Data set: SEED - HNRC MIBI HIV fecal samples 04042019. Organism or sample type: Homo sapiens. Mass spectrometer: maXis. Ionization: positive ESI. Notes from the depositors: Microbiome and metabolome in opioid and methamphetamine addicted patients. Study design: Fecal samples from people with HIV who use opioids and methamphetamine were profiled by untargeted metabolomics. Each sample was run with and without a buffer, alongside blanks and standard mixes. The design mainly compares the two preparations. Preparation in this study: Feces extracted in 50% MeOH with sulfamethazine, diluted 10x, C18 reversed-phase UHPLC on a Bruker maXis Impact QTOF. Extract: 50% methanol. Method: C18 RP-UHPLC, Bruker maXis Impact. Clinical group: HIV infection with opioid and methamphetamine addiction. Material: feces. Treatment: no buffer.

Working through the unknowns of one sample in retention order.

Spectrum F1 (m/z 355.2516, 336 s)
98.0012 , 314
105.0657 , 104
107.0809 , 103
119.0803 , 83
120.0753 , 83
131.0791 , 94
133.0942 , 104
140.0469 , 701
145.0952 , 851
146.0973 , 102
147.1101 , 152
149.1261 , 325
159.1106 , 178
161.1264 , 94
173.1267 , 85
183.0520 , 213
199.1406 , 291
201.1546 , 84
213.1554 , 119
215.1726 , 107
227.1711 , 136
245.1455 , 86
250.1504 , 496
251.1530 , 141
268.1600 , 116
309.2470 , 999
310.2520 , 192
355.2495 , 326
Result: Mass differences fit CH2O2 to 309.2470. Low-mass fragments fit 119.0803 C4H11N2O2+.

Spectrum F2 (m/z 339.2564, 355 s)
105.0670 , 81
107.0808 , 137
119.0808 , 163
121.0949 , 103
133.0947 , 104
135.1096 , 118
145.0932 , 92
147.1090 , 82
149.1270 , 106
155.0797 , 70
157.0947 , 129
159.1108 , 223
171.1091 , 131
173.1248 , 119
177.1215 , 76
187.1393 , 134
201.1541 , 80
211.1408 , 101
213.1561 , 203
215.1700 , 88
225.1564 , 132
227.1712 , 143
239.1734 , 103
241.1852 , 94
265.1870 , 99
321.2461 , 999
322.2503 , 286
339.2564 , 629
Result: Mass differences fit H2O to 321.2461. Low-mass fragments fit 149.1270 C6H17N2O2+, 107.0808 C3H11N2O2+.

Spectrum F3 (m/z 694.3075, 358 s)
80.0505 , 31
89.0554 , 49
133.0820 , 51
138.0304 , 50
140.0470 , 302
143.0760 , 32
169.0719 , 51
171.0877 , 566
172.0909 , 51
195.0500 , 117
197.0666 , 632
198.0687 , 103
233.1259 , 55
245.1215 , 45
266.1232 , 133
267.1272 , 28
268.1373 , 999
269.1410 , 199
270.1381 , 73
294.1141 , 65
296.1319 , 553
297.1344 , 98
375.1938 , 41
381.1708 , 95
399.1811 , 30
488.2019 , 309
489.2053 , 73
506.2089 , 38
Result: Ranked ion formulas (unconfirmed): C34H48NO14+ (95% of fragment height).

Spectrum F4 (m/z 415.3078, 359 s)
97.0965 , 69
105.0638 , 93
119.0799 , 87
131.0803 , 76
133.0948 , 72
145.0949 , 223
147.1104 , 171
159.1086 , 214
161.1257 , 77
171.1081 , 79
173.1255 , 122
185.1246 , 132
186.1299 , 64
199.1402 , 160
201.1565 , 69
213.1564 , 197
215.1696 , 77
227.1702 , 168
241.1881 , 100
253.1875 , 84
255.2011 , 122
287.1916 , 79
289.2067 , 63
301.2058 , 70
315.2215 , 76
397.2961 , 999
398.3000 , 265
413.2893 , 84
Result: Mass differences fit H2O to 397.2961. Low-mass fragments fit 131.0803 C5H11N2O2+, 119.0799 C4H11N2O2+.

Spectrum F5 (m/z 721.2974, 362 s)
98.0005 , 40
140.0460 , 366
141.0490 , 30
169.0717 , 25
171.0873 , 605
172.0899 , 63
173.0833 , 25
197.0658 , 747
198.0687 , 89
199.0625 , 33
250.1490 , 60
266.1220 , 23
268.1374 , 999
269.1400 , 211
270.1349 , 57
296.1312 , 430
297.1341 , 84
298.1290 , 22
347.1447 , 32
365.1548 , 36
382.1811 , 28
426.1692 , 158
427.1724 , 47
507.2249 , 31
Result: Ranked ion formulas (unconfirmed): C39H49N2O7S2+ (100% of fragment height).

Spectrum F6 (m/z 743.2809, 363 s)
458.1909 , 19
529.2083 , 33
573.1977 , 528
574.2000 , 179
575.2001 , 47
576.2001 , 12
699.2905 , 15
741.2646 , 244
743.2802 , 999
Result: [M+K]+ of C37H48N6O4S2; best candidate, uncertain: CC(C)c1nc(CN(C)C(=O)NC(C(=O)NC(CCC(Cc2ccccc2)NC(=O)OCc2cncs2)Cc2ccccc2)C(C)C)cs1.
Candidates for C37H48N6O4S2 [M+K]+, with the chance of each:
CC(C)c1nc(CN(C)C(=O)NC(C(=O)NC(CCC(Cc2ccccc2)NC(=O)OCc2cncs2)Cc2ccccc2)C(C)C)cs1: 0.59
not listed: 0.41

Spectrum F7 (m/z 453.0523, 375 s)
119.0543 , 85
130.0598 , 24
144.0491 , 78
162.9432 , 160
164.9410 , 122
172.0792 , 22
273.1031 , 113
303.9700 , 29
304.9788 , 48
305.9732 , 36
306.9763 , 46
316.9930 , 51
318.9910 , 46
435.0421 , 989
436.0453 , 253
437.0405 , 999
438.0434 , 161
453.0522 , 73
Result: Mass differences fit H2O to 435.0421. Ranked ion formulas (unconfirmed): C19H15F2N2O7S+ (81% of fragment height).

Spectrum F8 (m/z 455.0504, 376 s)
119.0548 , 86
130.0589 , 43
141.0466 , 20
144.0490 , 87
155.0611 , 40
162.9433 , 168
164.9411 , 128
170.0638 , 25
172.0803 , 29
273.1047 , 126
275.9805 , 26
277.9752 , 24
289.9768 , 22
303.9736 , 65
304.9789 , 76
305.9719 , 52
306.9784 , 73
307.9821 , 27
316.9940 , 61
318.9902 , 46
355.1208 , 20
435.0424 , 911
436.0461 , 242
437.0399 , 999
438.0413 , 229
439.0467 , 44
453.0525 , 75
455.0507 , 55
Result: Mass differences fit H2O to 437.0399, HF to 435.0424.

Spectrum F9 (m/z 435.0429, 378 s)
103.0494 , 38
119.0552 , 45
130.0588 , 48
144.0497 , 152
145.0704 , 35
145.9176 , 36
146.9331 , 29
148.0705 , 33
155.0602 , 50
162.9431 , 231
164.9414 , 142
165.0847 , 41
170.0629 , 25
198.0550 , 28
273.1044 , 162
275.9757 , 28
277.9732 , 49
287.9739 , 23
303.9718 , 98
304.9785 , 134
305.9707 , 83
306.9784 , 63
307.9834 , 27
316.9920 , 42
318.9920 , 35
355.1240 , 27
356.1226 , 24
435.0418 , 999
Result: Low-mass fragments fit 103.0494 C3H7N2O2+.

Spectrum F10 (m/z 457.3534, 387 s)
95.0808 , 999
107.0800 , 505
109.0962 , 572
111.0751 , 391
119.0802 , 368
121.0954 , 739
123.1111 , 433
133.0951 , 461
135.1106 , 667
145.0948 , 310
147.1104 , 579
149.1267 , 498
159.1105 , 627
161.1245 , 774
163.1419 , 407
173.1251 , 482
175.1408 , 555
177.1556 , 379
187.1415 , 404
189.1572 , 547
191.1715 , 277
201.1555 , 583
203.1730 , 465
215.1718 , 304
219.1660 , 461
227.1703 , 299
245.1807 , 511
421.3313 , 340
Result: Mass differences fit 2 H2O to 421.3313. Low-mass fragments fit 119.0802 C4H11N2O2+, 107.0800 C3H11N2O2+.

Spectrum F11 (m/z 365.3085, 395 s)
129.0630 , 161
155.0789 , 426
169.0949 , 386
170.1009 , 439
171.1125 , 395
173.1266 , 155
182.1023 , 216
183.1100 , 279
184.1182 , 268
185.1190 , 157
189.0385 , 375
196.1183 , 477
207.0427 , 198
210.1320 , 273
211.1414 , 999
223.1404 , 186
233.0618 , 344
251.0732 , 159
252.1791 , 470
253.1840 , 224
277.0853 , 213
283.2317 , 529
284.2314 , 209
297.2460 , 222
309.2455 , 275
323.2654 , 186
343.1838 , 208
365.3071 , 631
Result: Mass differences fit C4H8 to 309.2455, C5H8 to 297.2460.

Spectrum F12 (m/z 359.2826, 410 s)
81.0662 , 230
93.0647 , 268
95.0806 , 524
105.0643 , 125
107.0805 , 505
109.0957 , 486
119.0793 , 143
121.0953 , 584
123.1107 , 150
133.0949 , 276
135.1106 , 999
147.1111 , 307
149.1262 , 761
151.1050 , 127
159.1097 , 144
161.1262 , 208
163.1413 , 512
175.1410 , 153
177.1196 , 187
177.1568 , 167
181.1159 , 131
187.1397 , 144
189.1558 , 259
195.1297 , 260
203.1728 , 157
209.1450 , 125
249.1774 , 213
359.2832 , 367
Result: Low-mass fragments fit 107.0805 C3H11N2O2+, 105.0643 C3H9N2O2+.

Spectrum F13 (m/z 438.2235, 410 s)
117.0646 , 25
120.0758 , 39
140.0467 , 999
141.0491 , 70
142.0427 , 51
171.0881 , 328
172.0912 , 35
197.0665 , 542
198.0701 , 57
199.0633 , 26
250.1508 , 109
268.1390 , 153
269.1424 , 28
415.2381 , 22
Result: Ranked ion formulas (unconfirmed): C21H32N3O7+ (85% of fragment height).

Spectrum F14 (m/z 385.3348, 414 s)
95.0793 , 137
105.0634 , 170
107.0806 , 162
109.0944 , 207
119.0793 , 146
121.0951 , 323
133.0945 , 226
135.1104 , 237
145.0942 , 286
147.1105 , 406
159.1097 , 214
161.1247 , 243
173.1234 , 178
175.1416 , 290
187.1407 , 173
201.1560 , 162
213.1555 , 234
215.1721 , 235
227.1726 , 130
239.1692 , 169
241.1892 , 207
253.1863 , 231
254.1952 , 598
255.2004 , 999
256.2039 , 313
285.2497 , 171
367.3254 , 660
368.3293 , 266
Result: Mass differences fit H2O to 367.3254. Low-mass fragments fit 107.0806 C3H11N2O2+.

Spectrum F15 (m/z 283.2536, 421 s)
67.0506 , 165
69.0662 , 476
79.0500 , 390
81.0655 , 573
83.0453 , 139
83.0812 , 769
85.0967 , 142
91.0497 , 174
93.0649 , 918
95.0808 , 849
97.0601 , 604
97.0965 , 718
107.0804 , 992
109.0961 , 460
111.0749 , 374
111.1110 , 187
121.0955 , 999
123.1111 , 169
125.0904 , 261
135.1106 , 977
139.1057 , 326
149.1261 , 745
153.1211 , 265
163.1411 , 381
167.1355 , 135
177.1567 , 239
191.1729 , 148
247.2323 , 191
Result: Mass differences fit 2 H2O to 247.2323.

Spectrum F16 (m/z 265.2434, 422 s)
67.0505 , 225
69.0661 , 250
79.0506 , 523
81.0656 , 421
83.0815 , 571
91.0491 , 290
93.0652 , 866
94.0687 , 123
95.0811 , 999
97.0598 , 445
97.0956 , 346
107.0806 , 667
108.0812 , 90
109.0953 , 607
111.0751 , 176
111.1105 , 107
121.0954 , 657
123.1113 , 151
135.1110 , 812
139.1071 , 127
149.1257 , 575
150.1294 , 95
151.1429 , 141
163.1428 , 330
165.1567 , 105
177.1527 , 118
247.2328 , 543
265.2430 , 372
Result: Mass differences fit H2O to 247.2328.

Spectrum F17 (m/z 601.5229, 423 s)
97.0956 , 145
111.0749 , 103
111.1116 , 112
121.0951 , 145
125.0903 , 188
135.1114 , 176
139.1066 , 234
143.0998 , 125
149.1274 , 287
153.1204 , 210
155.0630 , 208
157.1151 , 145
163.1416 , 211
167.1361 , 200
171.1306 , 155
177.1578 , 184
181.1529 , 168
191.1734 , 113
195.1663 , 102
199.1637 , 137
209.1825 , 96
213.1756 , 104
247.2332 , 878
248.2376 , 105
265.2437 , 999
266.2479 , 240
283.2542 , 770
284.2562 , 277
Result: Low-mass fragments fit 149.1274 C6H17N2O2+, 135.1114 C5H15N2O2+.

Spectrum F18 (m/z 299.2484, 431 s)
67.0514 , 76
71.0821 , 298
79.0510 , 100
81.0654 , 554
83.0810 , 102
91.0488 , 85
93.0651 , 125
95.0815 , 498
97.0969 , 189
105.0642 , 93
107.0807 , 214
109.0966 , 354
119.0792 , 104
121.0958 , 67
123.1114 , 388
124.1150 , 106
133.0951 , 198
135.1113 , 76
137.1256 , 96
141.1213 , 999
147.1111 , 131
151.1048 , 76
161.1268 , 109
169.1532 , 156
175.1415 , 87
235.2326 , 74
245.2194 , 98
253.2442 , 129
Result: Mass differences fit CH2O2 to 253.2442.

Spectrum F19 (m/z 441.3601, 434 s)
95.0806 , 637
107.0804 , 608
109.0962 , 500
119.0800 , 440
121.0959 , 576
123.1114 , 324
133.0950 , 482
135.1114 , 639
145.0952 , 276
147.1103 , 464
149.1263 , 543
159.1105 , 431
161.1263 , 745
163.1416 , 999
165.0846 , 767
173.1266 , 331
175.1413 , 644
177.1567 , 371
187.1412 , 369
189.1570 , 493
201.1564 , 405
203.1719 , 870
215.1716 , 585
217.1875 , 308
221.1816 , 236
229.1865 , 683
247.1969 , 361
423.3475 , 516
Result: Mass differences fit H2O to 423.3475. Low-mass fragments fit 135.1114 C5H15N2O2+, 121.0959 C4H13N2O2+, 119.0800 C4H11N2O2+, 107.0804 C3H11N2O2+.
